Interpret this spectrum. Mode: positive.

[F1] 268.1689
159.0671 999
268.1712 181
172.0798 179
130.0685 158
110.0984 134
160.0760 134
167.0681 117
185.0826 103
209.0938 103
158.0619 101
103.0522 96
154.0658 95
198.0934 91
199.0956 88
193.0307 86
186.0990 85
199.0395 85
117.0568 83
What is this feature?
Likely formula C18H21NO ([M+H]+, ion C18H22NO+). Observed at 5.4 min.

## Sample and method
Source: Homo sapiens sputum microbiota
MS platform: maXis
Sample metadata: treatment: sputum alone (no food); material: cystic fibrosis sputum
Data set: CF Sputum vs. Food
MassIVE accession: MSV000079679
